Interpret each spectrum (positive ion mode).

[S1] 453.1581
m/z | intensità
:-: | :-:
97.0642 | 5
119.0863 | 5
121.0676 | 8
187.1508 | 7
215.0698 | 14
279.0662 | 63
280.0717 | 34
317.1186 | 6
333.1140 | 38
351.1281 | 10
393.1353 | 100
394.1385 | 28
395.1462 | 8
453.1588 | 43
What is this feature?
C25H25O8+; most likely C25H24O8 as [M+H]+. No structure assigned. Class: Flavonoids. RT = 311 s.
Peaks: m/z 453.1588 C25H25O8+ (precursor); m/z 395.1462 C23H23O6+; m/z 393.1353 C23H21O6+; m/z 333.1140 C21H17O4+; m/z 317.1186 C21H17O3+; m/z 279.0662 C17H11O4+; m/z 215.0698 C13H11O3+; m/z 187.1508 C14H19+; m/z 119.0863 C9H11+; m/z 97.0642 C6H9O+

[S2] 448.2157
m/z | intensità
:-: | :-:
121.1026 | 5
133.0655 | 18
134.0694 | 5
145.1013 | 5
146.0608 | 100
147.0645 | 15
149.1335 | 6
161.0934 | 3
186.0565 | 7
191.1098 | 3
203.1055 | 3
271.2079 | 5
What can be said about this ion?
Ion formula probably C27H30NO5+. This scan alone may not settle the call. RT = 320 s.
Peaks: m/z 186.0565 C11H8NO2+; m/z 149.1335 C11H17+; m/z 146.0608 C9H8NO+; m/z 145.1013 C11H13+; m/z 133.0655 C9H9O+; m/z 121.1026 C9H13+

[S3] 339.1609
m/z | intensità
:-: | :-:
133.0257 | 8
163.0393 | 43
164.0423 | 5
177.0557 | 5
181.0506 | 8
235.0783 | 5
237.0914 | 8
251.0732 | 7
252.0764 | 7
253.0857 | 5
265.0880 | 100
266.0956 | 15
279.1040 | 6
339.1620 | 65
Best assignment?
Ion formula probably C21H23O4+. RT = 326 s.
Peaks: m/z 279.1040 C18H15O3+; m/z 265.0880 C17H13O3+; m/z 253.0857 C16H13O3+; m/z 251.0732 C16H11O3+; m/z 237.0914 C16H13O2+; m/z 235.0783 C16H11O2+; m/z 181.0506 C9H9O4+; m/z 177.0557 C10H9O3+; m/z 163.0393 C9H7O3+

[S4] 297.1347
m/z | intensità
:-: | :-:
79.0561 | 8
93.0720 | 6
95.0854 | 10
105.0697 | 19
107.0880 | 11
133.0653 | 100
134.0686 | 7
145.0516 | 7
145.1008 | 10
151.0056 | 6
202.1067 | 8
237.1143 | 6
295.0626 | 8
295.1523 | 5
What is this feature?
C15H21O6+; most likely C15H20O6 as [M+H]+. No structure assigned. This scan alone may not settle the call. RT = 329 s.
Peaks: m/z 237.1143 C13H17O4+; m/z 145.1008 C11H13+; m/z 145.0516 C6H9O4+; m/z 133.0653 C9H9O+; m/z 105.0697 C8H9+; m/z 95.0854 C7H11+; m/z 93.0720 C7H9+; m/z 79.0561 C6H7+

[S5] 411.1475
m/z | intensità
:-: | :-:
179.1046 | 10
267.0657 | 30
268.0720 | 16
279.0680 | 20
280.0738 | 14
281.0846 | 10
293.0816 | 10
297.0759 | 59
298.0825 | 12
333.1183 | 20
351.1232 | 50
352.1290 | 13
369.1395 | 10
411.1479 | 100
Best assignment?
C23H23O7+; most likely C23H22O7 as [M+H]+. No structure assigned. RT = 334 s.
Candidates for C23H22O7 [M+H]+, with the chance of each: CC(=O)OC(C1COc2cc(O)c3c(=O)cc(-c4ccccc4)oc3c21)C(C)(C)O 13%; none of these 87%
Peaks: m/z 411.1479 C23H23O7+ (precursor); m/z 351.1232 C21H19O5+; m/z 297.0759 C17H13O5+; m/z 293.0816 C18H13O4+; m/z 281.0846 C17H13O4+; m/z 279.0680 C17H11O4+; m/z 267.0657 C16H11O4+

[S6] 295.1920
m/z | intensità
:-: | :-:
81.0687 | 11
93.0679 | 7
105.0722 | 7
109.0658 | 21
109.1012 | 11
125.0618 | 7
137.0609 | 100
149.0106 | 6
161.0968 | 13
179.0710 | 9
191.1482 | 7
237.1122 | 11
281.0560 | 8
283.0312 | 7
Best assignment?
C17H27O4+; most likely C17H26O4 as [M+H]+. No structure assigned. RT = 361 s.
Peaks: m/z 237.1122 C13H17O4+; m/z 179.0710 C10H11O3+; m/z 161.0968 C11H13O+; m/z 137.0609 C8H9O2+; m/z 125.0618 C7H9O2+; m/z 109.1012 C8H13+; m/z 109.0658 C7H9O+; m/z 81.0687 C6H9+

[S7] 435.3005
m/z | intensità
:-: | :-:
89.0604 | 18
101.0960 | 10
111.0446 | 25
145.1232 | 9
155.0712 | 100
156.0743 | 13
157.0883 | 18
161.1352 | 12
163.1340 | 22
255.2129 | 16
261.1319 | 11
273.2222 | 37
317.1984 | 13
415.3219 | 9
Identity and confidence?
[M+H]+ of C22H42O8; probably Bis[2-(2-butoxyethoxy)ethyl] hexandioate, CCCCOCCOCCOC(=O)CCCCC(=O)OCCOCCOCCCC or a near isomer. RT = 394 s.
Candidates for C22H42O8 [M+H]+, with the chance of each: Bis[2-(2-butoxyethoxy)ethyl] hexandioate, CCCCOCCOCCOC(=O)CCCCC(=O)OCCOCCOCCCC 36%; bis[2-[2-(2-methylpropoxy)ethoxy]ethyl] hexanedioate, CC(C)COCCOCCOC(=O)CCCCC(=O)OCCOCCOCC(C)C 6%; bis[2-(2-butoxyethoxy)ethyl] 2-methylpentanedioate, CCCCOCCOCCOC(=O)CCC(C)C(=O)OCCOCCOCCCC 4%; none of these 54%
Peaks: m/z 317.1984 C16H29O6+; m/z 273.2222 C19H29O+; m/z 261.1319 C12H21O6+; m/z 255.2129 C19H27+; m/z 163.1340 C8H19O3+; m/z 155.0712 C8H11O3+; m/z 145.1232 C8H17O2+; m/z 111.0446 C6H7O2+; m/z 101.0960 C6H13O+; m/z 89.0604 C4H9O2+

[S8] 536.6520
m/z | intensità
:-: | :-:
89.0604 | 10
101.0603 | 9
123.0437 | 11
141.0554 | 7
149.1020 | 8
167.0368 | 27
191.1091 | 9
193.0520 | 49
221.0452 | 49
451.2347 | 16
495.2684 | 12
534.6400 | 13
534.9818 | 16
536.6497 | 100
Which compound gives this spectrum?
Small ions: 89.0604 C4H9O2+. Possible markers: 89.0604 (polyethylene glycol unit). No formula scored well. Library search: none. RT = 412 s

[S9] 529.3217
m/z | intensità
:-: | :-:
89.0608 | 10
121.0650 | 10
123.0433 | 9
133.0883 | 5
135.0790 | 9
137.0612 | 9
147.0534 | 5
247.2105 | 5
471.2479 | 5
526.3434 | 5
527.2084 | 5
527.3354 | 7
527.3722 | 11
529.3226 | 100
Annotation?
Ion formula probably C26H51NaO7P+. This ion alone may not settle the call. RT = 419 s.
Peaks: m/z 529.3226 C26H51NaO7P+ (precursor); m/z 471.2479 C22H41NaO7P+; m/z 137.0612 C8H9O2+; m/z 121.0650 C8H9O+

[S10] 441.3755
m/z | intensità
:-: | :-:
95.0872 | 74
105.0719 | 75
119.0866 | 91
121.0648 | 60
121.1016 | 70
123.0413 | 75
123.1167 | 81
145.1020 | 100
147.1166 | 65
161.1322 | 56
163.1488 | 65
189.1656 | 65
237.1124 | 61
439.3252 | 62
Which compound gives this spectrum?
Ion formula probably C30H49O2+. RT = 436 s.
Peaks: m/z 189.1656 C14H21+; m/z 163.1488 C12H19+; m/z 161.1322 C12H17+; m/z 147.1166 C11H15+; m/z 145.1020 C11H13+; m/z 123.1167 C9H15+; m/z 121.1016 C9H13+; m/z 121.0648 C8H9O+; m/z 119.0866 C9H11+; m/z 105.0719 C8H9+; m/z 95.0872 C7H11+

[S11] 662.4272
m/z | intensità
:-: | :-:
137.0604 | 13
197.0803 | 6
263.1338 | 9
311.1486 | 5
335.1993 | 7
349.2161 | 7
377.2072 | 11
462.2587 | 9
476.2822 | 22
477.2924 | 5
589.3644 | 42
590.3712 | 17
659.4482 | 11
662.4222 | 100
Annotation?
Candidate ion formulas, none certain: C37H60NO9+ (92% of fragment height). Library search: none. RT = 455 s

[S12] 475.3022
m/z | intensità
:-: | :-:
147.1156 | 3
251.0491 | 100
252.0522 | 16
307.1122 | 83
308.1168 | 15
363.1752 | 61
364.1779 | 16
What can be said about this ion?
C28H44O4P+; most likely C28H43O4P as [M+H]+. No structure assigned. RT = 481 s

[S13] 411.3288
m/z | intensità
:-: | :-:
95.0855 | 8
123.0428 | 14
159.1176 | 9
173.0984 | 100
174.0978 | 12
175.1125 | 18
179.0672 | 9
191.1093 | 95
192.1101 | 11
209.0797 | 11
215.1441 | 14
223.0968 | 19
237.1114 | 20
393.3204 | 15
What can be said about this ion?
The ion is C28H43O2+. This scan alone may not settle the call. RT = 503 s.
Candidates, with the chance of each: Ergosterol peroxide, CC(C)C(C)C=CC(C)C1CCC2C1(C)CCC1C23C=CC2(CC(O)CCC12C)OO3 as [M+H-H2O]+ 30%; cyathisterone, CC(C)C(C)C=CC(C)C1CCC2C3=CC(=O)C4CC(=O)CCC4(C)C3CCC21C as [M+H]+ 4%; (6alpha,22E)-6-Hydroxy-4,7,22-ergostatrien-3-one, CC(C)C(C)C=CC(C)C1CCC2C3=CC(O)C4=CC(=O)CCC4(C)C3CCC21C as [M+H]+ 4%; none of these 62%
Peaks: m/z 393.3204 C28H41O+; m/z 215.1441 C15H19O+; m/z 191.1093 C12H15O2+; m/z 175.1125 C12H15O+; m/z 173.0984 C12H13O+; m/z 159.1176 C12H15+; m/z 95.0855 C7H11+

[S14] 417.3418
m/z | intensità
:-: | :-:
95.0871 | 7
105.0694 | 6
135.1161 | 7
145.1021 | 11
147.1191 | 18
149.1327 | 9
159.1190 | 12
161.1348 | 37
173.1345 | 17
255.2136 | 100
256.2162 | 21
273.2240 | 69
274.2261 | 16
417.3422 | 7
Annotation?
Tentatively Tigogenin, CC1CCC2(OC1)OC1CC3C4CCC5CC(O)CCC5(C)C4CCC3(C)C1C2C (C27H44O3, [M+H]+). Class: Prenol lipids. RT = 509 s.
Candidates for C27H44O3 [M+H]+, with the chance of each: Tigogenin, CC1CCC2(OC1)OC1CC3C4CCC5CC(O)CCC5(C)C4CCC3(C)C1C2C 56%; CC1CCC2(OC1)OC1CC3C4CCC5CCC(O)CC5(C)C4CCC3(C)C1C2C 9%; CC1=C(CCC(C)CO)OC2CC3C4CCC5CC(O)CCC5(C)C4CCC3(C)C12 3%; none of these 32%
Peaks: m/z 417.3422 C27H45O3+ (precursor); m/z 273.2240 C19H29O+; m/z 255.2136 C19H27+; m/z 173.1345 C13H17+; m/z 161.1348 C12H17+; m/z 159.1190 C12H15+; m/z 149.1327 C11H17+; m/z 147.1191 C11H15+; m/z 145.1021 C11H13+; m/z 135.1161 C10H15+; m/z 105.0694 C8H9+; m/z 95.0871 C7H11+

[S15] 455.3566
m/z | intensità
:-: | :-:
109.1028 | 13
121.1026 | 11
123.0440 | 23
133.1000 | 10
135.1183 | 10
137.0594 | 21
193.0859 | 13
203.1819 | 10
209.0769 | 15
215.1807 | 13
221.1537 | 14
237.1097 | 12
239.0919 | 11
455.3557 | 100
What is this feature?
Small ions: 135.1183 C10H15+, 121.1026 C9H13+, 109.1028 C8H13+. No formula scored well. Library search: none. RT = 509 s

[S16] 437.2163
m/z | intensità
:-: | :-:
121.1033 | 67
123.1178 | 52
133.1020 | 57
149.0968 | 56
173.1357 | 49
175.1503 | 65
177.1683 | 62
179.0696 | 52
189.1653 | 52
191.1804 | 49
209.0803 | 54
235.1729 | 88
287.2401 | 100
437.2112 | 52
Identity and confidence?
Small ions: 123.1178 C9H15+, 121.1033 C9H13+. No formula scored well. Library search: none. RT = 527 s

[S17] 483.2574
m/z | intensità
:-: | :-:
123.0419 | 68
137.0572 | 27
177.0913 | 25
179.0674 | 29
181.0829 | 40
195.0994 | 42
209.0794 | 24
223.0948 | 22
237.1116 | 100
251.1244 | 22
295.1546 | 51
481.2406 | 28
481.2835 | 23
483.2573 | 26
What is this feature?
Candidate ion formulas, none certain: C23H40NaO9+ (96% of fragment height). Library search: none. RT = 700 s

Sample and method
Species: Ceratotherium simum simum
Acquired on: maXis
Preparation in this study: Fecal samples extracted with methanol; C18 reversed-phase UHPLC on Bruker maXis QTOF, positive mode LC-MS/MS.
Extract: methanol
Method: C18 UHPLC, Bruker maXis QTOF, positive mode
Material: feces
Title: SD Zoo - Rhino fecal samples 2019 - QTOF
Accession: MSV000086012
